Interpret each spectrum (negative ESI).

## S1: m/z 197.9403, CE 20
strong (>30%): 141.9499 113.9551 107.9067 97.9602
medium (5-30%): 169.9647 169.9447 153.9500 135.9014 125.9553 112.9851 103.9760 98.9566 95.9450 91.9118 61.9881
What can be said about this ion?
Likely inorganic or metal-containing ion. Confidence 0.80. RT = 9.1 min

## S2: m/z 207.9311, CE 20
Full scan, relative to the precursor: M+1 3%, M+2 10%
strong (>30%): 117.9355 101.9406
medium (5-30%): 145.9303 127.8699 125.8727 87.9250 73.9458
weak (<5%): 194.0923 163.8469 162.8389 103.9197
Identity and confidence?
Likely inorganic or metal-containing ion. Confidence 0.80. RT = 9.1 min

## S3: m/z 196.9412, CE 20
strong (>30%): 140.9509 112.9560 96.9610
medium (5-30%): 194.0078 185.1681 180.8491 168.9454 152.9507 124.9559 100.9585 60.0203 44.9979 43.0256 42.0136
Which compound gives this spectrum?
Likely inorganic or metal-containing ion. Confidence 0.80. RT = 9.1 min

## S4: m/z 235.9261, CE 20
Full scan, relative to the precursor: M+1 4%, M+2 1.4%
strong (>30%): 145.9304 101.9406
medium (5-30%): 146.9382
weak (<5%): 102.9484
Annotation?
Likely inorganic or metal-containing ion. Confidence 0.80. RT = 9.1 min

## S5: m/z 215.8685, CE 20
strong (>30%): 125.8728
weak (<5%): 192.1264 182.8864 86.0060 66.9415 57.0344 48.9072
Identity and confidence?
Likely inorganic or metal-containing ion. Confidence 0.65. RT = 9.1 min

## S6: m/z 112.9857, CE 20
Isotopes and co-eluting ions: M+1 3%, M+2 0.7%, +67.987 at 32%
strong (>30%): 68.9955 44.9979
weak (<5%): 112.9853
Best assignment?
[M-H]- of C2HF3O2, probably Trifluoroacetic acid, O=C(O)C(F)(F)F. Likely class: Carboxylic acids and derivatives. Confidence 0.81. RT = 9.1 min.
Structure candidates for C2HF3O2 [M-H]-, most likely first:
Trifluoroacetic acid, O=C(O)C(F)(F)F: 0.81
none of these: 0.19
Peak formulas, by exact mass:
68.9955: CF3- (loss of CO2)
112.9853: precursor

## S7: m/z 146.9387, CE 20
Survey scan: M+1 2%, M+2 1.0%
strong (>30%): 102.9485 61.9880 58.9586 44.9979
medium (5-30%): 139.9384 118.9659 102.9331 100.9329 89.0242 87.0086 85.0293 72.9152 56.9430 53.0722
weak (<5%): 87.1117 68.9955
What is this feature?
Losses from the precursor: CO2 to 102.9485. RT = 9.1 min

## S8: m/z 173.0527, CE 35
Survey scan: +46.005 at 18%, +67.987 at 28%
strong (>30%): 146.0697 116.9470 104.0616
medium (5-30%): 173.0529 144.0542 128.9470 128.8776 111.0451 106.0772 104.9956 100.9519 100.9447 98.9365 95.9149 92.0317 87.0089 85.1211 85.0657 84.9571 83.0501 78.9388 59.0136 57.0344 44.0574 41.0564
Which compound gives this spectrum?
No confident match or formula. RT = 9.1 min

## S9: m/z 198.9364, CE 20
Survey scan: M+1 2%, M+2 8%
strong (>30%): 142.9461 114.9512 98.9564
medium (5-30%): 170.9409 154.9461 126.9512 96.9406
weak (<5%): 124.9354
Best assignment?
Likely inorganic or metal-containing ion. Confidence 0.80. RT = 9.1 min

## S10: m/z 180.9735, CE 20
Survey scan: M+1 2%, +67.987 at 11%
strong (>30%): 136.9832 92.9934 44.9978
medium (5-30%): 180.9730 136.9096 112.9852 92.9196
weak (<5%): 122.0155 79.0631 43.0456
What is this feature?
Likely inorganic or metal-containing ion. Confidence 0.80. RT = 9.2 min

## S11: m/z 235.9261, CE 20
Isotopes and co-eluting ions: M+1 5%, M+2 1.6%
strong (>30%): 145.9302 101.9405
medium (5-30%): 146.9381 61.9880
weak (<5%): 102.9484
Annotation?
Likely inorganic or metal-containing ion. Confidence 0.80. RT = 9.3 min

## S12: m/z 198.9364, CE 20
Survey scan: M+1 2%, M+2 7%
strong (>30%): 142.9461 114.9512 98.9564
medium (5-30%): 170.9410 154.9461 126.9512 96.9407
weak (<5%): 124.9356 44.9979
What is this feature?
Likely inorganic or metal-containing ion. Confidence 0.80. RT = 9.3 min

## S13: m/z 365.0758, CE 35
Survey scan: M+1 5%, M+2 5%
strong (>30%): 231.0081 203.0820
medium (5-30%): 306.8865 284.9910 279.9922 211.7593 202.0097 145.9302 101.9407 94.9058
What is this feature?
Tentative formulas, best first: C12H18N2O9P- (score 0.32, explains 46%). RT = 9.3 min

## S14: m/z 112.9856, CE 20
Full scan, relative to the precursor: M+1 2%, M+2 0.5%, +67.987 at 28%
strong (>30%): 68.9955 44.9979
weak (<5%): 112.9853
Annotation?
[M-H]- of C2HF3O2, probably Trifluoroacetic acid, O=C(O)C(F)(F)F. Likely class: Carboxylic acids and derivatives. Confidence 0.81. RT = 9.3 min.
Structure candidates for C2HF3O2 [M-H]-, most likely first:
Trifluoroacetic acid, O=C(O)C(F)(F)F: 0.81
none of these: 0.19
Peak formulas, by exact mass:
68.9955: CF3- (loss of CO2)
112.9853: precursor

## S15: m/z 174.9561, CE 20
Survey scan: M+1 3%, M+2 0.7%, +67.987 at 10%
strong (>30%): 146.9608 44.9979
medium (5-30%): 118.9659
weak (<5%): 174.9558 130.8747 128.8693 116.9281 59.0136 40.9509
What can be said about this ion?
Likely inorganic or metal-containing ion. Confidence 0.80. RT = 9.3 min

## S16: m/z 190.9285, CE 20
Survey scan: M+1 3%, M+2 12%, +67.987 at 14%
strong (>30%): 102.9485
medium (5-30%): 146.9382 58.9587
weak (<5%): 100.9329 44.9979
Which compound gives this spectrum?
Likely inorganic or metal-containing ion. Confidence 0.80. RT = 9.3 min

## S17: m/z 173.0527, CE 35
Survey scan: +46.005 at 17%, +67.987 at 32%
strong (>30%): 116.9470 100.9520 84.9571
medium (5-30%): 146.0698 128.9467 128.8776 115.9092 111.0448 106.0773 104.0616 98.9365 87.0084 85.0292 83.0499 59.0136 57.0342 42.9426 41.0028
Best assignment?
No confident match or formula. RT = 9.3 min

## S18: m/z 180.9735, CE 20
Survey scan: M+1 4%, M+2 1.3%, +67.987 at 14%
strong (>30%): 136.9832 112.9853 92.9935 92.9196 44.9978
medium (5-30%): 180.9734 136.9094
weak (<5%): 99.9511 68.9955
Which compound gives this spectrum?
Likely inorganic or metal-containing ion. Confidence 0.80. RT = 9.3 min

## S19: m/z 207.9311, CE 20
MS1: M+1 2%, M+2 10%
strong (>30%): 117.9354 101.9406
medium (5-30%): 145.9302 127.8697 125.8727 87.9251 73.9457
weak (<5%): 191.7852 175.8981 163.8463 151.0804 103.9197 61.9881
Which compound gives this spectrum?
Likely inorganic or metal-containing ion. Confidence 0.80. RT = 9.3 min

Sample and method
Sample origin: Homo sapiens
Acquired on: Thermo Orbitrap Fusion Lumos Tribrid
Preparation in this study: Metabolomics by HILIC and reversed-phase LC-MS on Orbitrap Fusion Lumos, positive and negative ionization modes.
Material: CAR-T cells
Method: reversed-phase negative mode
Treatment: rapamycin (mTOR inhibitor)
Health: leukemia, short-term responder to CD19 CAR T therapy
Sample metadata: outcome: Short term responders
Study: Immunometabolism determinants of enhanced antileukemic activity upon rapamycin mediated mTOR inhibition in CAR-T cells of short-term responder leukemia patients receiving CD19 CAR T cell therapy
